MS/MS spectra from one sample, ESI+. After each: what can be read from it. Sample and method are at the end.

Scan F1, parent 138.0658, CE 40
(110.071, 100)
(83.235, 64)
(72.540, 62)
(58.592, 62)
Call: Tentative composition C6H8N3O+. Another ion of the same compound would help confirm this. Much of the strong signal is not assigned to this ion. Observed at 17.4 min.

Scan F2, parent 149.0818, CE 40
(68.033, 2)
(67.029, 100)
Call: Ion formula C7H9N4+; adduct and structure open. Observed at 17.4 min.
Peak assignments: 67.029 C3H3N2+ (C4H6N2 lost)

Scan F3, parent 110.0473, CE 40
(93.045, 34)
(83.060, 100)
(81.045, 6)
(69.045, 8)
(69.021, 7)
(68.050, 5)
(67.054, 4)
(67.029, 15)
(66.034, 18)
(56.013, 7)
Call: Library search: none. Formula: undetermined. The spectrum may be mixed. Observed at 17.4 min.

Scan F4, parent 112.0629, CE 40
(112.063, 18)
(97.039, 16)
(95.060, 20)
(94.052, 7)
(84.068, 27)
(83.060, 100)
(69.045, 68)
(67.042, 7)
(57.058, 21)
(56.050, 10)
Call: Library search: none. Formula: undetermined. Mass differences fit CO to 84.068. Observed at 17.4 min.

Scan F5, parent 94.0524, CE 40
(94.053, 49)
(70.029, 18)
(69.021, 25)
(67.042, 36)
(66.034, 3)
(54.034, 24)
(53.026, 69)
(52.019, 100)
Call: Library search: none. Formula: undetermined. Mass differences fit HCN to 67.042. Observed at 17.4 min.

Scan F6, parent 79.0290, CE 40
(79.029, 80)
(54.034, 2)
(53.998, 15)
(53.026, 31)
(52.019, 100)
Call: Likely formula C4H2N2 ([M+H]+, ion C4H3N2+). This scan alone may not settle the call. Observed at 17.4 min.
Peak assignments: 79.029 precursor; 52.019 C3H2N+ (HCN lost)

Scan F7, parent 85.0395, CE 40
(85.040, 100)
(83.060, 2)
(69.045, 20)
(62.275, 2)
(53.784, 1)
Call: Likely formula C3H4N2O ([M+H]+, ion C3H5N2O+). Observed at 17.5 min.

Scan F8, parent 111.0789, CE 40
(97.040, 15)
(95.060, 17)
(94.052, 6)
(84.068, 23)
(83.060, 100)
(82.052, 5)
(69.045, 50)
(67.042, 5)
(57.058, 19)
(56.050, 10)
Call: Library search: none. Formula: undetermined. The spectrum may be mixed. Observed at 17.5 min.

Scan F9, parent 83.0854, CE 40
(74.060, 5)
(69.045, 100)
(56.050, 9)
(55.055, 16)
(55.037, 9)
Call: Tentative composition C6H11+. May be an in-source fragment. The spectrum may be mixed. Observed at 17.5 min.

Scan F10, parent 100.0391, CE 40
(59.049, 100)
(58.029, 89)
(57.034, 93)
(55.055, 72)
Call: Likely formula C4H5NO2 ([M+H]+, ion C4H6NO2+). Observed at 17.5 min.
Peak assignments: 58.029 C2H4NO+ (C2H2O lost); 57.034 C3H5O+ (HNCO lost)
Chance of each structure for C4H5NO2 [M+H]+: 0.33 Succinimide, O=C1CCC(=O)N1; 0.67 other

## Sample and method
Source: Canis lupus familiaris
Mass spectrometer: Thermo Q Exactive Orbitrap
Material: serum
Sample: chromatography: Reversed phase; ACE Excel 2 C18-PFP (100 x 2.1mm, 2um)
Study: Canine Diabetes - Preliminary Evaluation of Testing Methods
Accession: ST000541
